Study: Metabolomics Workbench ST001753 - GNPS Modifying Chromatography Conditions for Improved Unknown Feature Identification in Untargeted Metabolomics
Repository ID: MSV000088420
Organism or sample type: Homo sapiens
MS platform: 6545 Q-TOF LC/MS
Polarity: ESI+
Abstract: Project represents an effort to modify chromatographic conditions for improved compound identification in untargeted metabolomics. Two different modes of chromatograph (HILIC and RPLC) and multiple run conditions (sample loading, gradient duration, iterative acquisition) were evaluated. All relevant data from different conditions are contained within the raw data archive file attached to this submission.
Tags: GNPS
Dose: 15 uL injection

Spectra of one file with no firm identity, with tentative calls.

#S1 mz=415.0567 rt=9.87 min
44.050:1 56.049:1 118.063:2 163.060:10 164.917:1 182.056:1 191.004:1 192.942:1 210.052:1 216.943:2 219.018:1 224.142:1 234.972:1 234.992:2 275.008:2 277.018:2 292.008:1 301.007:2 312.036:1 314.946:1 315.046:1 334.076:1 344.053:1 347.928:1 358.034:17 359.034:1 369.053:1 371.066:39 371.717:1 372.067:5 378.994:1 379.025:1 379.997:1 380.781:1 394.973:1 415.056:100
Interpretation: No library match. Tentative formulas, best first: C17H16N2NaO7S+ (score 0.15, explains 68%). Neutral losses: CO2 to 371.066.

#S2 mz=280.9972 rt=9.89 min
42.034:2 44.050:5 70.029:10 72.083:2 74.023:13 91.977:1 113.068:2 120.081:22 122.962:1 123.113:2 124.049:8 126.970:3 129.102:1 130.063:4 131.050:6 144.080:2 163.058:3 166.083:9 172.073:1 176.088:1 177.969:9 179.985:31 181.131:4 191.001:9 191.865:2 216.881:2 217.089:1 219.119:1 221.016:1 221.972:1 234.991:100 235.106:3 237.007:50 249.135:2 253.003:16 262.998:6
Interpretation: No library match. No confident formula. Neutral losses: CO to 253.003, CO2 to 237.007, CH2O2 to 234.991. By mass alone: 74.023 C2H4NO2+, 70.029 C3H4NO+.

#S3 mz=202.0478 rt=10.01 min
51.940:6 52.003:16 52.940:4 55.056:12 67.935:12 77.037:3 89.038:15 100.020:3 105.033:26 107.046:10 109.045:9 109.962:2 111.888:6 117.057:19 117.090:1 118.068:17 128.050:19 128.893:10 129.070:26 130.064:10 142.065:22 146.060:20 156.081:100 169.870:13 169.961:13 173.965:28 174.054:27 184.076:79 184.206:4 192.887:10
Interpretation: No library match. No confident formula. By mass alone: 142.065 C10H8N+.

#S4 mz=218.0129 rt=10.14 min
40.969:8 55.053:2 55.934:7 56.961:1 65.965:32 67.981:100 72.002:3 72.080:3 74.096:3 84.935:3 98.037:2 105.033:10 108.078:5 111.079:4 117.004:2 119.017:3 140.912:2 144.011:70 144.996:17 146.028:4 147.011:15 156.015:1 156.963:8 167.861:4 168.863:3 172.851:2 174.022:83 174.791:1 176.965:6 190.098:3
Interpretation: Likely calcium adduct ion: CaC9H8NO3+. (p = 0.80)

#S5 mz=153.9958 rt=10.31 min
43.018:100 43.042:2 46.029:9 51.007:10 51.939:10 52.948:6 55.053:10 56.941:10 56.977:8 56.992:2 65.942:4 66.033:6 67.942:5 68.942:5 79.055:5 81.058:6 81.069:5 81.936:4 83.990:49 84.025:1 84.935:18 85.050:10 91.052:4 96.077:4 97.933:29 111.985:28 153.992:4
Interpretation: Main product ions: 111.985 C4H2NOS+, 83.990 C3H2NS+. Ion formula probably C6H4NO2S+.

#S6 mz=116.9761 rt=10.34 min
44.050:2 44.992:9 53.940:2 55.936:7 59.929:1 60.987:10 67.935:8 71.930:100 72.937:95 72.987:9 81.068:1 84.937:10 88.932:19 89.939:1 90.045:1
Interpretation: Reads as inorganic or metal-containing ion. (p = 0.80)

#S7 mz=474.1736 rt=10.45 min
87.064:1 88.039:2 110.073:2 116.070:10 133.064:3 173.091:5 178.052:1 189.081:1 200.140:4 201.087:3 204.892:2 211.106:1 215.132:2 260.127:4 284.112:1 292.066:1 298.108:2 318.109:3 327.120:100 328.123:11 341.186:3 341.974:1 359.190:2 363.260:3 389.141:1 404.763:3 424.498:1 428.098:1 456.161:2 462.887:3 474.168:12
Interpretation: Fragments: 260.127 C15H18NO3+, 200.140 C9H18N3O2+, 116.070 C5H10NO2+. Ion C20H24N7O7+, likely [M+H]+ of C20H23N7O7; structure open. (p = 0.88).
Ranked candidates for C20H23N7O7 [M+H]+: 0.42 Folinic acid, Nc1nc(=O)c2c([nH]1)NCC(CNc1ccc(C(=O)NC(CCC(=O)O)C(=O)O)cc1)N2C=O; 0.13 CN1C(=O)c2nc(N)nc(=O)n2CC1CNc1ccc(C(=O)NC(CCC(=O)O)C(=O)O)cc1; 0.12 Nc1nc(O)c2c(n1)NC(CNc1ccc(C(=O)NC(CCC(=O)O)C(=O)O)cc1)CN2C=O; 0.07 10-Formyltetrahydrofolate, Nc1nc2c(c(=O)[nH]1)NC(CN(C=O)c1ccc(C(=O)NC(CCC(=O)O)C(=O)O)cc1)CN2; 0.26 something else

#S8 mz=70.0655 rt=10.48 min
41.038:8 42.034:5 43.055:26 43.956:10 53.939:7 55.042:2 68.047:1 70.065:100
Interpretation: Fragments: 43.055 C3H7+, 42.034 C2H4N+, 41.038 C3H5+. Ion C4H8N+, likely [M+H]+ of C4H7N; structure open. (p = 0.88).
Ranked candidates for C4H7N [M+H]+: 0.28 1-Pyrroline, C1=NCCC1; 0.04 Butyronitrile, CCCC#N; 0.68 something else

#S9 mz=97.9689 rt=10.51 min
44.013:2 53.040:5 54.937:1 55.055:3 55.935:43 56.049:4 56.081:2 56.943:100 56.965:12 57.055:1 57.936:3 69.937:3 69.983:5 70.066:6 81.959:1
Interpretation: Reads as inorganic or metal-containing ion. (p = 0.80)

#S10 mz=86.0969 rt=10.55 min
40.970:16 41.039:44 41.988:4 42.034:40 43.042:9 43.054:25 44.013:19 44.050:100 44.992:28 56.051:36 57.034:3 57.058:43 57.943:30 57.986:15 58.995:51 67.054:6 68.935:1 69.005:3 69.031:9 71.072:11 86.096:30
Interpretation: Ion formula probably C5H12N+. The call may need more than this one scan. (p = 0.58)

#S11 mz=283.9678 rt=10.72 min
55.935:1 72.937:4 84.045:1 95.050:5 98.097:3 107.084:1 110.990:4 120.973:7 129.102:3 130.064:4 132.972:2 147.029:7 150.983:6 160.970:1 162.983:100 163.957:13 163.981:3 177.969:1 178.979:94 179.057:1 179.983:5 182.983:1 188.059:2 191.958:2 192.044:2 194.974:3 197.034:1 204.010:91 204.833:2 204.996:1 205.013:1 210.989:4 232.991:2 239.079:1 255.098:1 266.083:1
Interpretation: Likely iron adduct ion: FeC9H10NO4S+. (p = 0.55)

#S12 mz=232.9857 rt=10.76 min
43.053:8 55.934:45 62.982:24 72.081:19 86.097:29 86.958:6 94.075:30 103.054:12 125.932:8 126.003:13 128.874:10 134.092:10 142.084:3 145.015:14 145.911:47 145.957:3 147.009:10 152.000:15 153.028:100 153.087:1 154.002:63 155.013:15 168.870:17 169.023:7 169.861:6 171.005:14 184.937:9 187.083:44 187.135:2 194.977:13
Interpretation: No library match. No confident formula. Neutral losses: SO3 to 153.028.

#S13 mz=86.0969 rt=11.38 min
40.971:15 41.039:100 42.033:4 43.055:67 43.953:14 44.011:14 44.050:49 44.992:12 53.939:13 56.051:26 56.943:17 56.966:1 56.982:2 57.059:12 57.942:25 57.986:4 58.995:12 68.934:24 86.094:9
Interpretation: Ion C5H12N+, likely [M+H]+ of C5H11N; structure open. This scan alone may not settle the call. (p = 0.88)

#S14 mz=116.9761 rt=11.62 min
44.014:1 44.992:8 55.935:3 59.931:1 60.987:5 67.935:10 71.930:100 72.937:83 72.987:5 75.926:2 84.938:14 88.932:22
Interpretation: Reads as inorganic or metal-containing ion. (p = 0.80)

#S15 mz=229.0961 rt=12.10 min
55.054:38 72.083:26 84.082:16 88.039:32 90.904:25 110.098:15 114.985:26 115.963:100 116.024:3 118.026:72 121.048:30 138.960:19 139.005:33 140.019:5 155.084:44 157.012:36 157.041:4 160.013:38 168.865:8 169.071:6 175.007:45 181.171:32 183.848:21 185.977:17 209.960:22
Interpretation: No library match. No confident formula. By mass alone: 88.039 C3H6NO2+, 55.054 C4H7+.

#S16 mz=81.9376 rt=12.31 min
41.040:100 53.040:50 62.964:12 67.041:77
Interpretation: Reads as inorganic or metal-containing ion. This scan alone may not settle the call. (p = 0.78)
